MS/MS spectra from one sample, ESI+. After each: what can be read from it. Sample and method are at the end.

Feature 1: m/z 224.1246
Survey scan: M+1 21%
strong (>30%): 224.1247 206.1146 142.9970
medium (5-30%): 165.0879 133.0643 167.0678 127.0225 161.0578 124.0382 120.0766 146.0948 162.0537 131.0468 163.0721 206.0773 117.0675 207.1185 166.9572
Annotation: Losses from the precursor: H2O to 206.1146. By mass alone: 146.0948 C10H12N+. RT = 2.5 min Collision energy 15.

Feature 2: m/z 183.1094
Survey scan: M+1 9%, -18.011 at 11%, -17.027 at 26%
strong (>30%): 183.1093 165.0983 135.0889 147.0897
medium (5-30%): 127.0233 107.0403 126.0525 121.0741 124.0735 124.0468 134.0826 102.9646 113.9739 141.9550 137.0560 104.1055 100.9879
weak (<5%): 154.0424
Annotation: Losses from the precursor: H2O to 165.0983. By mass alone: 121.0741 C7H9N2+, 104.1055 C5H14NO+. RT = 2.5 min Collision energy 12.

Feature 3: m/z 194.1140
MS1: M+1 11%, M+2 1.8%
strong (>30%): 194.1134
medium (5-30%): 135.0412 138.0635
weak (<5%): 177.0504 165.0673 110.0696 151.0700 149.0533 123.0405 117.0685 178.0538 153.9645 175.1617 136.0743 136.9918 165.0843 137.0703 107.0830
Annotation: Losses from the precursor: C3H9N to 135.0412. RT = 2.2 min Collision energy 13.

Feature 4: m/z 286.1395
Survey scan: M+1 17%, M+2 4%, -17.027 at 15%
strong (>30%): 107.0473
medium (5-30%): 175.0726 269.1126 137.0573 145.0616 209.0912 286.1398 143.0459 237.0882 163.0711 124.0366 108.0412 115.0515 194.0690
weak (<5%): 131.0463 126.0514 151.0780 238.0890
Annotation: Losses from the precursor: NH3 to 269.1126. RT = 2.5 min Collision energy 20.

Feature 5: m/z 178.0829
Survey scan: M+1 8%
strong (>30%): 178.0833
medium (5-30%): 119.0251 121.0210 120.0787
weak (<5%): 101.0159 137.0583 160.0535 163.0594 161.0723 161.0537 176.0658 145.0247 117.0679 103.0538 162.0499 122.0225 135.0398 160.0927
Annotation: Unknown. RT = 1.5 min Collision energy 12.

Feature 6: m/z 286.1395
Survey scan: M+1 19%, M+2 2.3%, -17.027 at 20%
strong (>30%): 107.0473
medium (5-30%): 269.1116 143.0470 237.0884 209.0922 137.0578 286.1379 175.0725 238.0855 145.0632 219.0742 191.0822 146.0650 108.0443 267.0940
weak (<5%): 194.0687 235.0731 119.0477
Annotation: Formula candidates: C10H25NO6P+ (56% of fragment height). Under C10H25NO6P+: fragment formulas: 269.1116 C10H22O6P+, 209.0922 C8H18O4P+, 191.0822 C8H16O3P+, 145.0632 C10H9O+, 143.0470 C10H7O+, 137.0578 C8H9O2+, 119.0477 C8H7O+, 108.0443 C6H6NO+, 107.0473 C7H7O+. Losses from the precursor: NH3 to 269.1116. RT = 1.8 min Collision energy 20.

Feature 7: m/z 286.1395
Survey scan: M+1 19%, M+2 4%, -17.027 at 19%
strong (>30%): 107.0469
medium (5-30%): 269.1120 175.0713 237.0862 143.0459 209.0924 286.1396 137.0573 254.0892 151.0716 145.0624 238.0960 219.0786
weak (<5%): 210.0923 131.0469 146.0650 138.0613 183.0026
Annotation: Losses from the precursor: NH3 to 269.1120. RT = 2.1 min Collision energy 20.

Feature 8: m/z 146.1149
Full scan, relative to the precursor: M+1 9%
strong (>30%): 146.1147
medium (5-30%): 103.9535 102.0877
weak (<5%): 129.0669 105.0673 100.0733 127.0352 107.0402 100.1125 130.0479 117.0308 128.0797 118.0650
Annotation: Losses from the precursor: C2H6O to 100.0733. RT = 2.4 min Collision energy 9.

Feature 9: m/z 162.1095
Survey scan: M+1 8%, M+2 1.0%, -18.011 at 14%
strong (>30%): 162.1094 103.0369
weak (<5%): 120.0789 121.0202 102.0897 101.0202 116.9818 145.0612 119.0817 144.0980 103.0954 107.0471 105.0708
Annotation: Losses from the precursor: C3H9N to 103.0369. RT = 1.8 min Collision energy 10.5.

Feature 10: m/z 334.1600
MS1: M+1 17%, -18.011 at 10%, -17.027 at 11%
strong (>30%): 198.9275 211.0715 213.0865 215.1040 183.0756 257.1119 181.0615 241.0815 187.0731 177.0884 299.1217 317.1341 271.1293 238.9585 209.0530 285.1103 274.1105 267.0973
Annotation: Losses from the precursor: NH3 to 317.1341, H2O + NH3 to 299.1217. RT = 1.9 min Collision energy 24.

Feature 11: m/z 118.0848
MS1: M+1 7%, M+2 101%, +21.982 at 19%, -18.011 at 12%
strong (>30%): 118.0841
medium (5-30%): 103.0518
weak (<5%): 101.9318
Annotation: Composition C5H12NO2+; not identified further. A better scan would help confirm this. RT = 1.5 min Collision energy 7.

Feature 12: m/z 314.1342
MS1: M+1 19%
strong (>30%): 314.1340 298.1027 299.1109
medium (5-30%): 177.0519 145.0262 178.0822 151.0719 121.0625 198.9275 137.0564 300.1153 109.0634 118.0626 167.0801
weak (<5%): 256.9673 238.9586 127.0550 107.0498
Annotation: Unknown. RT = 2.9 min Collision energy 23.

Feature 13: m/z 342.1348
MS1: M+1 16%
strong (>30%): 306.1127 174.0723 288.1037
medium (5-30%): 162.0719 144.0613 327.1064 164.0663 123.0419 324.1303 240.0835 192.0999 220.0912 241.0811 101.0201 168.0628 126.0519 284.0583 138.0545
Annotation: Losses from the precursor: 2 H2O to 306.1127, 3 H2O to 288.1037, C6H12O6 to 162.0719. By mass alone: 138.0545 C7H8NO2+. RT = 1.6 min Collision energy 25.

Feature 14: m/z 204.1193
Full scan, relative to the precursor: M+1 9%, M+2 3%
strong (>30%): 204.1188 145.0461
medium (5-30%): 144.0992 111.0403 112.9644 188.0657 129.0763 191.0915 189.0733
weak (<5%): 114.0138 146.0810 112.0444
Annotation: Losses from the precursor: C3H9N to 145.0461, C2H4O2 to 144.0992. RT = 2.7 min Collision energy 14.

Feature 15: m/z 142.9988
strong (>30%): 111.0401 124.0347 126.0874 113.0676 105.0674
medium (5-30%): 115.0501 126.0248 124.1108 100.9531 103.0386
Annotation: Losses from the precursor: C3H6 to 100.9531. RT = 2.3 min Collision energy 9.

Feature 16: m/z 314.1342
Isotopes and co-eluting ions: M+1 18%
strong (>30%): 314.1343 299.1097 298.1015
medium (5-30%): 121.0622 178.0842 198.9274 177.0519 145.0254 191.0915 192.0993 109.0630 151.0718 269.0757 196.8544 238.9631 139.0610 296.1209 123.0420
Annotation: Formula candidates: C13H20N3O6+ (78% of fragment height). Losses from the precursor: C2H7N to 269.0757. RT = 2.7 min Collision energy 23.

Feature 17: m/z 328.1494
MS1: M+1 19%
strong (>30%): 221.1004 107.0479 [C7H7O+] 206.0773 [C9H13NNaO3+ (loss of C8H10O)]
medium (5-30%): 313.0889 328.1491 [precursor] 222.1065 178.0825 [C8H13NNaO2+ (loss of C9H10O2)] 223.0716 [C13H12NaO2+ (loss of C4H11NO2)] 314.0963 194.0742 121.0622 [C6H10NaO+] 123.0407 [C5H8NaO2+] 257.1111 190.1158 109.0624 [C5H10NaO+] 270.9819 143.0468 177.0529 [C10H9O3+ (loss of C7H14NNaO)]
Annotation: Ion formula probably C17H23NNaO4+. RT = 2.1 min Collision energy 24.
Possible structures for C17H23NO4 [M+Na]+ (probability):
0.22 Cetraxate, NCC1CCC(C(=O)Oc2ccc(CCC(=O)O)cc2)CC1
0.78 not listed

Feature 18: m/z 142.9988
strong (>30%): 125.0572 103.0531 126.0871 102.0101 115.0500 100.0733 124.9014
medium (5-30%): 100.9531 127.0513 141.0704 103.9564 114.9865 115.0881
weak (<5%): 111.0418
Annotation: Losses from the precursor: C3H6 to 100.9531. RT = 2.5 min Collision energy 9.

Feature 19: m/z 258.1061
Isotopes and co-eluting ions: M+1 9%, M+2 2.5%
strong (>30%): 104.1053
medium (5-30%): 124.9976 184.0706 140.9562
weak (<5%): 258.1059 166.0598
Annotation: Formula candidates: C10H16N3O5+ (50% of fragment height). If right, neutral C10H15N3O5, [M+H]+. Under C10H16N3O5+: peaks explained: 184.0706 C7H10N3O3+, 124.9976 C4HN2O3+. RT = 2.1 min Collision energy 18.

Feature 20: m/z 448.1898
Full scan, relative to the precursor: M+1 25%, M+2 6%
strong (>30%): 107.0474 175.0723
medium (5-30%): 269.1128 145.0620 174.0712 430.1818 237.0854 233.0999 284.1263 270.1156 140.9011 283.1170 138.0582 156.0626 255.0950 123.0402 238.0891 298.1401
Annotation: Not annotated. RT = 1.7 min Collision energy 33.

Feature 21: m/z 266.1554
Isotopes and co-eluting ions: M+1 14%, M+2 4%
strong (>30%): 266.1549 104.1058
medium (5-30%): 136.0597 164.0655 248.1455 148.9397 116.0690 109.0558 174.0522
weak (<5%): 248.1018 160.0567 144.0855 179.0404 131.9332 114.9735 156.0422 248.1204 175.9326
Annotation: Losses from the precursor: H2O to 248.1455. By mass alone: 104.1058 C5H14NO+. Often a marker: 104.1058 (choline); isomers are possible. RT = 1.8 min Collision energy 19.

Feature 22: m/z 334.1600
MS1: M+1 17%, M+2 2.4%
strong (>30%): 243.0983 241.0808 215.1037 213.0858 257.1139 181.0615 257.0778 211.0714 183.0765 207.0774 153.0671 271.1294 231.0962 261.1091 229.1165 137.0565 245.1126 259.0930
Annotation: Losses from the precursor: C3H9NO2 to 243.0983. RT = 1.7 min Collision energy 24.

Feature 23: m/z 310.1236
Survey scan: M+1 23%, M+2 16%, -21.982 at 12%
strong (>30%): 310.1236 [precursor]
medium (5-30%): 178.0840 [C10H12NO2+ (loss of C3H9NaO4)] 250.1026 [C11H17NNaO4+ (loss of C2H4O2)] 136.9280 117.0310 [C6H6NaO+ (loss of C7H15NO5)] 180.0968
weak (<5%): 274.0997 149.9950 179.0639 203.0652 [C10H12NaO3+ (loss of C3H9NO3)] 119.0855 [C9H11+ (loss of C4H10NNaO6)] 232.0929 [C11H15NNaO3+ (loss of C2H6O3)] 120.0774 [C6H11NNa+ (loss of C7H10O6)] 114.0380 264.1172 [C12H19NNaO4+ (loss of CH2O2)] 179.0823 226.0660 [C8H13NNaO5+ (loss of C5H8O)] 136.0589 [C4H10NO4+ (loss of C9H11NaO2)]
Annotation: Ion formula probably C13H21NNaO6+. This ion alone may not settle the call. RT = 1.6 min Collision energy 22.

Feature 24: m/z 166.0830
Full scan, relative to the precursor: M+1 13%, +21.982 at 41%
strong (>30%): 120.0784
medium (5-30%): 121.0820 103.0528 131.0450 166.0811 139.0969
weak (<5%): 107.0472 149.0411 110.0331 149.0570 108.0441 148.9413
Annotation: Losses from the precursor: CH2O2 to 120.0784. By mass alone: 103.0528 C8H7+. RT = 1.5 min Collision energy 11.

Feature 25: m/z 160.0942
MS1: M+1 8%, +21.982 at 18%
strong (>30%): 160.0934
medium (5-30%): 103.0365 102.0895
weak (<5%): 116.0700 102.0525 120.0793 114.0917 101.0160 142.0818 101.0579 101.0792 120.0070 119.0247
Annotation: Ion formula probably C10H11N2+. What was isolated is the M+1 isotope of that ion. RT = 1.5 min Collision energy 10.

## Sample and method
Organism: Homo sapiens
Acquired on: Agilent 6550 QTOF
Material: follicular fluid
Method: RPLC positive mode
Clinical group: unexplained infertility
Sample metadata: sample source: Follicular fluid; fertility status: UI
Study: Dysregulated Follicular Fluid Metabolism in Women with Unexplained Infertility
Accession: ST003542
